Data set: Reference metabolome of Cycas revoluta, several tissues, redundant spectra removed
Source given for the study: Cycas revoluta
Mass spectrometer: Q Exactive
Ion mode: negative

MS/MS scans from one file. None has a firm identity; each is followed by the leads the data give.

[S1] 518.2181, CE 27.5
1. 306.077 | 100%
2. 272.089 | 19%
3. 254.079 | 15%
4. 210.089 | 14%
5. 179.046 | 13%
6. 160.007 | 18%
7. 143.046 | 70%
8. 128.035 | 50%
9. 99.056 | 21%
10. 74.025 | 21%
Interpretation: Small ions: 143.046 C5H7N2O3-, 128.035 C5H6NO3-, 99.056 C4H7N2O-, 74.025 C2H4NO2-. Candidate ion formulas, none certain: C22H36N3O9S- (100% of fragment height).

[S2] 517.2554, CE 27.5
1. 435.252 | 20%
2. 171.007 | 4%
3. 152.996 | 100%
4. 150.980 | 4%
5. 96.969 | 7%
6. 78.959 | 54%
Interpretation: Candidate ion formulas, none certain: C25H42O9P- (100% of fragment height).

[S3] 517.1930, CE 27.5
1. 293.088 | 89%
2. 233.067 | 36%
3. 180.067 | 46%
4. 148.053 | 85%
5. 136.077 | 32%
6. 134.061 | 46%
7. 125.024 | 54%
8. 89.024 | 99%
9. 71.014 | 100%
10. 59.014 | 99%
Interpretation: Ion C23H33O13-, likely [M+HCOO]- of C22H32O11; structure open. Confidence 0.72.
Fragment ions: 293.088: C11H17O9-; 233.067: C9H13O7-; 148.053: C9H8O2-•; 125.024: C6H5O3-; 89.024: C3H5O3-; 71.014: C3H3O2-; 59.014: C2H3O2-

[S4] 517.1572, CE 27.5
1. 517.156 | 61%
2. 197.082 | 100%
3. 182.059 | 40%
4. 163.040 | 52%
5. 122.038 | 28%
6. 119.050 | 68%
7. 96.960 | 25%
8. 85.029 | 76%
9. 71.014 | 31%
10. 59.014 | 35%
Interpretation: Tentative composition C22H29O14-. Confidence 0.83.
Fragment ions: 517.156: C22H29O14- precursor; 197.082: C10H13O4-; 182.059: C9H10O4-•; 163.040: C9H7O3-; 122.038: C7H6O2-•; 119.050: C8H7O-; 85.029: C4H5O2-; 71.014: C3H3O2-; 59.014: C2H3O2-

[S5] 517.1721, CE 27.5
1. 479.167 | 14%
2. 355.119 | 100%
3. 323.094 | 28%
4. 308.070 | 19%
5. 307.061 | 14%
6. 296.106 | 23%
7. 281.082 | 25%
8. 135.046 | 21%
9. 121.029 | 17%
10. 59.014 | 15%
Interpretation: Ion C26H29O11-, likely [M-H]- of C26H30O11; structure open. Confidence 0.83.
Candidates for C26H30O11 [M-H]-, with the chance of each: simplexoside, COc1cc(C2OCC3C(c4ccc5c(c4)OCO5)OCC23)ccc1OC1OC(CO)C(O)C(O)C1O, p=0.43; none of these, p=0.57
Fragment ions: 355.119: C20H19O6-; 323.094: C19H15O5-; 308.070: C18H12O5-•; 307.061: C18H11O5-; 296.106: C18H16O4-•; 281.082: C17H13O4-; 135.046: C8H7O2-; 121.029: C7H5O2-; 59.014: C2H3O2-

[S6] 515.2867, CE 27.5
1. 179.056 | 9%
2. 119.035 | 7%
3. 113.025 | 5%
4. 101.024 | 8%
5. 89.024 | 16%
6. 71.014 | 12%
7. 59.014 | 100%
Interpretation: Ion C26H43O10-, likely [M-H]- of C26H44O10; structure open. Confidence 0.75.
Fragment ions: 179.056: C6H11O6-; 119.035: C4H7O4-; 113.025: C5H5O3-; 101.024: C4H5O3-; 89.024: C3H5O3-; 71.014: C3H3O2-; 59.014: C2H3O2-

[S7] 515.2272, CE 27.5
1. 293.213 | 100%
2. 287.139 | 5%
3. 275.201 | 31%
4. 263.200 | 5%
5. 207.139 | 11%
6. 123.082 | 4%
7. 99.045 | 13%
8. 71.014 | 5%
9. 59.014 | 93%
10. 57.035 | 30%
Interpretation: Small ions: 99.045 C5H7O2-, 71.014 C3H3O2-, 59.014 C2H3O2-, 57.035 C3H5O-.

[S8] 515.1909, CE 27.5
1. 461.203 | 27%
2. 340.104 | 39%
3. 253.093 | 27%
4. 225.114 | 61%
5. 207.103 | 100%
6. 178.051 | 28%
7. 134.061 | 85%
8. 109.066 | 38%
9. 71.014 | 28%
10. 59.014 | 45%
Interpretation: Small ions: 109.066 C7H9O-, 71.014 C3H3O2-, 59.014 C2H3O2-.

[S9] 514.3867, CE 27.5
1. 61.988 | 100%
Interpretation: Candidate ion formulas, none certain: C27H52N3O6- (69% of fragment height).

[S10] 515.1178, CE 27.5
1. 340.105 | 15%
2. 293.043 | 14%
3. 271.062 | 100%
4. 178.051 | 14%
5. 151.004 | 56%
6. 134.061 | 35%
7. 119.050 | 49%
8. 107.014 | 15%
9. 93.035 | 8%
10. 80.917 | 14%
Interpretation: Small ions: 93.035 C6H5O-. Candidate ion formulas, none certain: C19H24N4O11P- (95% of fragment height).

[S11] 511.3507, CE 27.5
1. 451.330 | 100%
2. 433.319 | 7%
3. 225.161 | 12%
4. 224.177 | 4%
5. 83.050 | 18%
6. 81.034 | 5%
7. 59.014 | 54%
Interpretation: Tentative composition C26H47N4O6-. Confidence 0.85.
Fragment ions: 451.330: C24H43N4O4- (loss of C2H4O2); 433.319: C24H41N4O3- (loss of C2H6O3); 225.161: C12H21N2O2-; 83.050: C5H7O-; 81.034: C5H5O-; 59.014: C2H3O2-

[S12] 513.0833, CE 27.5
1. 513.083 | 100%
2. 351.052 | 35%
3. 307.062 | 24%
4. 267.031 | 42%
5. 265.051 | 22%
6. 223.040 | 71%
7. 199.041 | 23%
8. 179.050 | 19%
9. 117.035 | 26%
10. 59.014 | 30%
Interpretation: Tentative composition C28H17O10-. Confidence 0.77.
Fragment ions: 513.083: C28H17O10- precursor; 351.052: C19H11O7-; 307.062: C18H11O5-; 265.051: C16H9O4-; 199.041: C12H7O3-; 179.050: C13H7O-; 117.035: C8H5O-; 59.014: C2H3O2-

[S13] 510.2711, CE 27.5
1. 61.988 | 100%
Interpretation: Candidate ion formulas, none certain: C26H40NO9- (56% of fragment height).

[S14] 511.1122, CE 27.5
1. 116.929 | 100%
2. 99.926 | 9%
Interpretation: Tentative composition C24H15N8O6-. Some main peaks are unassigned, so the spectrum may be mixed.

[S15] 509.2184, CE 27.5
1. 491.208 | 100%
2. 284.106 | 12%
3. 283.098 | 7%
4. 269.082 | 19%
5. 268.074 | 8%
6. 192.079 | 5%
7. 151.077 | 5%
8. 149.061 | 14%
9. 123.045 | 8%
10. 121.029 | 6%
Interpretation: Tentative composition C29H33O8-. Confidence 0.83.
Fragment ions: 491.208: C29H31O7- (loss of H2O); 284.106: C17H16O4-•; 283.098: C17H15O4-; 269.082: C16H13O4-; 151.077: C9H11O2-; 149.061: C9H9O2-; 123.045: C7H7O2-; 121.029: C7H5O2-

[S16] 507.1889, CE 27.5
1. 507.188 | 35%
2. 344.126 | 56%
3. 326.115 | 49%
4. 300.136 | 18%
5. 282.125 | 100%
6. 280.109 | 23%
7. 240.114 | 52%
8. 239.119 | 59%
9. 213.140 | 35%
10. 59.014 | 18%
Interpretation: Ion C26H27N4O7-, likely [M-H]- of C26H28N4O7; structure open. Confidence 0.77.
Fragment ions: 507.188: C26H27N4O7- precursor; 344.126: C17H18N3O5-; 326.115: C17H16N3O4-; 300.136: C16H18N3O3-; 282.125: C16H16N3O2-; 280.109: C16H14N3O2-; 240.114: C14H14N3O-; 239.119: C15H15N2O-; 213.140: C14H17N2-; 59.014: C2H3O2-

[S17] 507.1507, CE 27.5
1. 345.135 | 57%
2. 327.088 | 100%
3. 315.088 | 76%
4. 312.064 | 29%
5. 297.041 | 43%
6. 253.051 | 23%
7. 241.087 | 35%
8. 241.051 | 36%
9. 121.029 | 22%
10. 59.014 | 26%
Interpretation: Tentatively Pomegralignan, COc1cc(C2Oc3c(OC)cc(C(=O)OC4OC(CO)C(O)C(O)C4O)cc3C2CO)ccc1O or a related isomer (C24H28O12, [M-H]-). Confidence 0.51.
Fragment ions: 345.135: C19H21O6-; 327.088: C18H15O6-; 315.088: C17H15O6-; 312.064: C17H12O6-•; 297.041: C16H9O6-; 253.051: C15H9O4-; 241.087: C15H13O3-; 241.051: C14H9O4-; 121.029: C7H5O2-; 59.014: C2H3O2-

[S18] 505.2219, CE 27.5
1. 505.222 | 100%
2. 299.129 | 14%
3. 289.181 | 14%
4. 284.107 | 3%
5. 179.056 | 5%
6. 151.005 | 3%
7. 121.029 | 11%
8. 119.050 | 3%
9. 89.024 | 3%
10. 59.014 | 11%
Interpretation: Small ions: 89.024 C3H5O3-, 59.014 C2H3O2-.

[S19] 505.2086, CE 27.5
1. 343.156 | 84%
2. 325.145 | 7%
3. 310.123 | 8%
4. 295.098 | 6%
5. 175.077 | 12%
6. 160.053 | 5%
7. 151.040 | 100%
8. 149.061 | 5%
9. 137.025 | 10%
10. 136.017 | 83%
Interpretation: Tentatively COc1cc(C2OC(c3ccc(OC4OC(CO)C(O)C(O)C4O)c(OC)c3)C(C)C2C)ccc1O or a related isomer (C26H34O10, [M-H]-). Confidence 0.50.
Candidates for C26H34O10 [M-H]-, with the chance of each: COc1cc(C2OC(c3ccc(OC4OC(CO)C(O)C(O)C4O)c(OC)c3)C(C)C2C)ccc1O, p=0.13; none of these, p=0.87
Fragment ions: 343.156: C20H23O5-; 325.145: C20H21O4-; 295.098: C18H15O4-; 175.077: C11H11O2-; 151.040: C8H7O3-; 149.061: C9H9O2-; 137.025: C7H5O3-; 136.017: C7H4O3-•

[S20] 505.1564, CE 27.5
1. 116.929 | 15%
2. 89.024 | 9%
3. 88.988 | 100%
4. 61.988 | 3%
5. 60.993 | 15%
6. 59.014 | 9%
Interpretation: Small ions: 89.024 C3H5O3-, 59.014 C2H3O2-.

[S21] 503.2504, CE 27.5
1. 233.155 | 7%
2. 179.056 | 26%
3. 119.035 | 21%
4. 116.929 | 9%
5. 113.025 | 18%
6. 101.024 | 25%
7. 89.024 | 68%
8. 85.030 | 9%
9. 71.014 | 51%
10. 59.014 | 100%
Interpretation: Candidate ion formulas, none certain: C24H39O11- (94% of fragment height); C25H43O6S2- (94% of fragment height). If C24H39O11-: fragments: 233.155 C15H21O2-, 179.056 C6H11O6-, 119.035 C4H7O4-, 113.025 C5H5O3-, 101.024 C4H5O3-, 89.024 C3H5O3-, 85.030 C4H5O2-, 71.014 C3H3O2-, 59.014 C2H3O2-.

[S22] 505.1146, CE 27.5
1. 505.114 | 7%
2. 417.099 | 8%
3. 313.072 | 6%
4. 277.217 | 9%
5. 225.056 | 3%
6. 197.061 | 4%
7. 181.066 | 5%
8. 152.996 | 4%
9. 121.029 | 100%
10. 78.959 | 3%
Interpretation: Tentative composition C27H21O10-. Confidence 0.66.
Fragment ions: 505.114: C27H21O10- precursor; 417.099: C24H17O7- (loss of C3H4O3); 313.072: C17H13O6-; 197.061: C13H9O2-; 181.066: C13H9O-; 121.029: C7H5O2-

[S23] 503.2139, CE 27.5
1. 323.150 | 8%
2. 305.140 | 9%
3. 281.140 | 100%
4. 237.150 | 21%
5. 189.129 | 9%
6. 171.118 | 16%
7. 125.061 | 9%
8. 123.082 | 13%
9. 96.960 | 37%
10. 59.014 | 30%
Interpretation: [M+CH3COO]- of C21H32O10; probably CC(C=CC1(O)C2(C)COC1(C)CC(O)C2)=CC(=O)OC1OC(CO)C(O)C(O)C1O or a near isomer. Confidence 0.77.
Candidates for C21H32O10 [M+CH3COO]-, with the chance of each: CC(C=CC1(O)C2(C)COC1(C)CC(O)C2)=CC(=O)OC1OC(CO)C(O)C(O)C1O, p=0.30; dihydrophaseic acid 4-O-glucoside, CC(C=CC1(O)C2(C)COC1(C)CC(OC1OC(CO)C(O)C(O)C1O)C2)=CC(=O)O, p=0.12; CC1C2(OC3OC(CO)C(O)C(O)C3O)CC34CC(=O)OC3(CC(O)C4C)C1(C)CO2, p=0.03; none of these, p=0.55
Fragment ions: 323.150: C17H23O6-; 305.140: C17H21O5-; 281.140: C15H21O5-; 237.150: C14H21O3-; 189.129: C13H17O-; 171.118: C13H15-; 125.061: C7H9O2-; 123.082: C8H11O-; 59.014: C2H3O2-

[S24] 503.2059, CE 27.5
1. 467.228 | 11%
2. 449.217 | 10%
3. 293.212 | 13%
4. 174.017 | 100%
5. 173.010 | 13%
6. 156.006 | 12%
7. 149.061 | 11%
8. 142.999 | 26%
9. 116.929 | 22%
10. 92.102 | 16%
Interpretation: Neutral losses: HCl to 467.228. Small ions: 173.010 C6H5O6-, 142.999 C5H3O5-.

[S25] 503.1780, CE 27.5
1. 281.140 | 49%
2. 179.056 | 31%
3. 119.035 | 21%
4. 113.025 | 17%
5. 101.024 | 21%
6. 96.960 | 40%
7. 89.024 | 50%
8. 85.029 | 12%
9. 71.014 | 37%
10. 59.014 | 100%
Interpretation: Tentative composition C22H31O13-. Confidence 0.81.
Fragment ions: 281.140: C15H21O5-; 179.056: C6H11O6-; 119.035: C4H7O4-; 113.025: C5H5O3-; 101.024: C4H5O3-; 89.024: C3H5O3-; 85.029: C4H5O2-; 71.014: C3H3O2-; 59.014: C2H3O2-

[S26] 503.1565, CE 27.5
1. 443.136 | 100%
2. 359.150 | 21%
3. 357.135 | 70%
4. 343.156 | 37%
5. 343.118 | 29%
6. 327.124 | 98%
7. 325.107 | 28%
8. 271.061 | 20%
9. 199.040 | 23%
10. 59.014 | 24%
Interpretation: Tentative composition C25H27O11-. Confidence 0.87.
Fragment ions: 443.136: C23H23O9- (loss of C2H4O2); 359.150: C20H23O6-; 357.135: C20H21O6-; 343.156: C20H23O5-; 343.118: C19H19O6-; 327.124: C19H19O5-; 325.107: C19H17O5-; 271.061: C15H11O5-; 199.040: C12H7O3-; 59.014: C2H3O2-

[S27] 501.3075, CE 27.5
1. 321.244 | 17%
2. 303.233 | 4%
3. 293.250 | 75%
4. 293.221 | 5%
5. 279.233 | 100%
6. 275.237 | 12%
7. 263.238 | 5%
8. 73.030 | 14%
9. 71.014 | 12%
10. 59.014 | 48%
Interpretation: Ion C26H45O9-, likely [M+CH3COO]- of C24H42O7; structure open. Confidence 0.70.
Fragment ions: 321.244: C20H33O3-; 293.250: C19H33O2-; 279.233: C18H31O2-; 263.238: C18H31O-; 73.030: C3H5O2-; 71.014: C3H3O2-; 59.014: C2H3O2-

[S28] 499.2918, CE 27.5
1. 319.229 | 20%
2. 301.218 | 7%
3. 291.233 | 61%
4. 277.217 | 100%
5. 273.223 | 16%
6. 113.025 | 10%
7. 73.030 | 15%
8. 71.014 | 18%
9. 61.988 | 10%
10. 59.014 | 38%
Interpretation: Tentative composition C26H43O9-. Confidence 0.54.
Fragment ions: 319.229: C20H31O3-; 301.218: C20H29O2-; 291.233: C19H31O2-; 277.217: C18H29O2-; 273.223: C19H29O-; 113.025: C5H5O3-; 73.030: C3H5O2-; 71.014: C3H3O2-; 59.014: C2H3O2-

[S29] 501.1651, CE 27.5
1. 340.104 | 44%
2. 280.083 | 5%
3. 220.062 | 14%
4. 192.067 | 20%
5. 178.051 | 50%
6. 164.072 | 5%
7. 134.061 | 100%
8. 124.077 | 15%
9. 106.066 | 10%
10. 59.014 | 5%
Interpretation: Small ions: 124.077 C7H10NO-, 106.066 C7H8N-.

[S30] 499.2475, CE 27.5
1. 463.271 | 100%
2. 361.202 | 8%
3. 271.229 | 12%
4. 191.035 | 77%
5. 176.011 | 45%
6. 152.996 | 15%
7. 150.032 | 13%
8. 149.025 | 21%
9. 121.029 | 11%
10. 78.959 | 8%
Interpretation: Tentative composition C26H40ClO7-. Confidence 0.83.
Fragment ions: 463.271: C26H39O7- (loss of HCl); 361.202: C21H29O5-; 271.229: C16H31O3-; 191.035: C10H7O4-; 152.996: C4H6ClO4-; 150.032: C8H6O3-•; 149.025: C8H5O3-; 121.029: C7H5O2-; 78.959: CClO2-

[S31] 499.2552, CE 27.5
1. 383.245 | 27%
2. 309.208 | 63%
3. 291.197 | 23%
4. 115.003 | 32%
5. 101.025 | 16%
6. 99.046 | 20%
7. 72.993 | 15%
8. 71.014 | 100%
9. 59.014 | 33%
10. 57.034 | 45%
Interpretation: Candidate ion formulas, none certain: C25H39O10- (94% of fragment height); C26H35N4O6- (94% of fragment height). If right, neutral C25H40O10, [M-H]-. If C25H39O10-: assigned ions: 383.245 C21H35O6-, 309.208 C18H29O4-, 291.197 C18H27O3-, 115.003 C4H3O4-, 101.025 C4H5O3-, 99.046 C5H7O2-, 72.993 C2HO3-, 71.014 C3H3O2-, 59.014 C2H3O2-, 57.034 C3H5O-.

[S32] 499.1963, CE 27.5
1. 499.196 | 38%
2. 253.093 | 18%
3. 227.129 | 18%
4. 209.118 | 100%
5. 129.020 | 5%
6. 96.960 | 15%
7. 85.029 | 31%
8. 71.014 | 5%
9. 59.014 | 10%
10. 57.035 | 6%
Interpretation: Small ions: 129.020 C5H5O4-, 85.029 C4H5O2-, 59.014 C2H3O2-, 57.035 C3H5O-. Candidate ion formulas, none certain: C19H35N2O11S- (84% of fragment height).

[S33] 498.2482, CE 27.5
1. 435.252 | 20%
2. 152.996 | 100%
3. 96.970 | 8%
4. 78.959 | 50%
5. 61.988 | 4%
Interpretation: Tentative composition C21H41NO10P-. Confidence 0.65.
Fragment ions: 152.996: C3H6O5P-; 96.970: H2O4P-; 78.959: O3P-

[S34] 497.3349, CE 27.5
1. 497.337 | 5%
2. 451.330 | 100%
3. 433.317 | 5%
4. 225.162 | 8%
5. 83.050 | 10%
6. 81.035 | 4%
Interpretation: Tentative composition C25H45N4O6-. Confidence 0.74.
Fragment ions: 497.337: C25H45N4O6- precursor; 451.330: C24H43N4O4- (loss of CH2O2); 433.317: C24H41N4O3- (loss of CH2O2 + H2O); 225.162: C12H21N2O2-; 83.050: C5H7O-
